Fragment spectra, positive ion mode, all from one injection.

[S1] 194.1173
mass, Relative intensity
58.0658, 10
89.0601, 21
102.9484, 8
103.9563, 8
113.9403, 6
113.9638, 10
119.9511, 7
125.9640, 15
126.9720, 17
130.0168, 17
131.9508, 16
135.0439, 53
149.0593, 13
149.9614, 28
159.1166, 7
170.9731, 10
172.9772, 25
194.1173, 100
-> Ion formula C11H16NO2+; adduct and structure open. This scan alone may not settle the call. Observed at 2.9 min.

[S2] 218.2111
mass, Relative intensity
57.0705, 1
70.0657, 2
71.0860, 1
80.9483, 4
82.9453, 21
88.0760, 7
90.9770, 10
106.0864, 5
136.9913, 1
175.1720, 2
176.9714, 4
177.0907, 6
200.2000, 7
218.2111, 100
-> Ion formula C12H28NO2+; adduct and structure open. Observed at 3.1 min.

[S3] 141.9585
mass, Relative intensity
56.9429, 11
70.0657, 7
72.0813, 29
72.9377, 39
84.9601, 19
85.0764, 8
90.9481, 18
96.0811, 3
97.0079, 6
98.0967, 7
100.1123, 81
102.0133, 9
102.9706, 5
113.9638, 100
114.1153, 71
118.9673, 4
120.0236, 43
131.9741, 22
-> Reads as inorganic or metal-containing ion. Estimated probability 0.80. Observed at 2.9 min.

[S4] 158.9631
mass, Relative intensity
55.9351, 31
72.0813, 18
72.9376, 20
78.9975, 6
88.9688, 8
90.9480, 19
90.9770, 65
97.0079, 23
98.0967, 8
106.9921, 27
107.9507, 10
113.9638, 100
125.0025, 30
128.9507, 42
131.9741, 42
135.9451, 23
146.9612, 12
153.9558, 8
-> Reads as inorganic or metal-containing ion. Estimated probability 0.80. Observed at 3.1 min.

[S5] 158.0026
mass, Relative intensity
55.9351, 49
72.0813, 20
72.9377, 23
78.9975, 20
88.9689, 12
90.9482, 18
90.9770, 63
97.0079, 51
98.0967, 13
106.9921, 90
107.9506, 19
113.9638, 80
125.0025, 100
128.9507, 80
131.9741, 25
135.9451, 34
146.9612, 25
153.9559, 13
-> Not annotated. Observed at 2.8 min.

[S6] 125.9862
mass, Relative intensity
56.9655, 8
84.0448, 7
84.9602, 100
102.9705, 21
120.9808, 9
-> Likely calcium adduct ion: CaC3H4NO2+. Estimated probability 0.65. Observed at 2.9 min.

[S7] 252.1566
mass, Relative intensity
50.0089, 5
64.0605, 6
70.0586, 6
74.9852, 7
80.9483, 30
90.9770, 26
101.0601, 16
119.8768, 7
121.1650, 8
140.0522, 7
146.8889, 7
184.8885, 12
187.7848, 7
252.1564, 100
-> Ion formula C12H23NNaO3+; adduct and structure open. This ion alone may not settle the call. Observed at 2.9 min.

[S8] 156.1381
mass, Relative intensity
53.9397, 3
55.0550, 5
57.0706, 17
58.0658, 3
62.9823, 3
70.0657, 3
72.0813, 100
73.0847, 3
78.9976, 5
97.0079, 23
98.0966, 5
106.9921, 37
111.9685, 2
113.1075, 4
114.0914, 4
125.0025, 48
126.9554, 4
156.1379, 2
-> Likely formula C9H17NO ([M+H]+, ion C9H18NO+). Estimated probability 0.79. Observed at 3.1 min.
Annotated peaks: 156.1379: C9H18NO+ precursor; 114.0914: C6H12NO+ (C3H6 lost); 98.0966: C6H12N+ (C3H6O lost); 72.0813: C4H10N+ (C5H8O lost); 57.0706: C4H9+ (C5H9NO lost); 55.0550: C4H7+ (C5H11NO lost)

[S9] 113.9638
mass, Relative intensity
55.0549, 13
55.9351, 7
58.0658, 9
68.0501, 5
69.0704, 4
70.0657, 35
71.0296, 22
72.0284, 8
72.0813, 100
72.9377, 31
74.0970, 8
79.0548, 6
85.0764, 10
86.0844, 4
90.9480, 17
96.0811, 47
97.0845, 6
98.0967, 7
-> Not annotated. Observed at 2.8 min.

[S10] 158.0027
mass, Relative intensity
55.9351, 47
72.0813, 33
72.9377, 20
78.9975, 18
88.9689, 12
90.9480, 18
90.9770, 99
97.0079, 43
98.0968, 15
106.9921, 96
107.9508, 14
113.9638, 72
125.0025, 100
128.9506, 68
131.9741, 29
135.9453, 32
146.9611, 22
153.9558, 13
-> Unknown. Observed at 3.2 min.

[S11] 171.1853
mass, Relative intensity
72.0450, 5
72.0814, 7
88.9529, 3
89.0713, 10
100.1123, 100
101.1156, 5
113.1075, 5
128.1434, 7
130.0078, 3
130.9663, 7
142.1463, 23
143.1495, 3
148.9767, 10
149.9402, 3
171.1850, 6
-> Likely formula C10H22N2 ([M+H]+, ion C10H23N2+). Estimated probability 0.89. Observed at 3.2 min.
Annotated peaks: 171.1850: C10H23N2+ precursor; 128.1434: C8H18N+ (C2H5N lost); 113.1075: C6H13N2+ (C4H10 lost); 100.1123: C6H14N+ (C4H9N lost); 72.0814: C4H10N+ (C6H13N lost)
Ranked candidates for C10H22N2 [M+H]+: N,N,N',N'-tetraethylethene-1,2-diamine, CCN(C=CN(CC)CC)CC (0.17); none of these (0.83)

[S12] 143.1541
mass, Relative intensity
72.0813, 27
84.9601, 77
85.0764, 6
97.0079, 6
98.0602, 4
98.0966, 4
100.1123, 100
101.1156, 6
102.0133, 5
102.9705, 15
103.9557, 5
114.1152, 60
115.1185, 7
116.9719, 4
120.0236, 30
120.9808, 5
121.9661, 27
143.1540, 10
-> Likely formula C8H18N2 ([M+H]+, ion C8H19N2+). Estimated probability 0.74. Observed at 3.2 min.
Annotated peaks: 143.1540: C8H19N2+ precursor; 100.1123: C6H14N+ (C2H5N lost); 85.0764: C4H9N2+ (C4H10 lost); 72.0813: C4H10N+ (C4H9N lost)

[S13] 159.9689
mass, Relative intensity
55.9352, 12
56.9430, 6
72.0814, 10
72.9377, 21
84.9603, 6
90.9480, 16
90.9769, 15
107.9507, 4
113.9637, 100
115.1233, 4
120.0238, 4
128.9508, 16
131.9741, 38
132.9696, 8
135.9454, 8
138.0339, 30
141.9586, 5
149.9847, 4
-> Reads as inorganic or metal-containing ion. Estimated probability 0.80. Observed at 2.9 min.

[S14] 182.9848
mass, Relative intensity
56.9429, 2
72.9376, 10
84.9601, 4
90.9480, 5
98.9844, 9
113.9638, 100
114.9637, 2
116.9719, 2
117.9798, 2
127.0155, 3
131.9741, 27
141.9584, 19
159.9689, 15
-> Reads as inorganic or metal-containing ion. Estimated probability 0.80. Observed at 3.0 min.

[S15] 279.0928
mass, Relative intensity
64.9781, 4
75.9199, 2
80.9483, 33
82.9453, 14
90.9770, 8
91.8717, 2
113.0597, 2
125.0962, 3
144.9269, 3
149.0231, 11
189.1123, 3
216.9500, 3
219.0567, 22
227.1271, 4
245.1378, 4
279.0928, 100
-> Ion formula C18H16OP+; adduct and structure open. This scan alone may not settle the call. Observed at 2.9 min.

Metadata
Mass spectrometer: Q Exactive
Study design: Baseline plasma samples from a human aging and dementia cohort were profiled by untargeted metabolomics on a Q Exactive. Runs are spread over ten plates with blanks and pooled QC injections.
This injection: run type: blank
Data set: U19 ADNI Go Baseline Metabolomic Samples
Keywords: plasma
Repository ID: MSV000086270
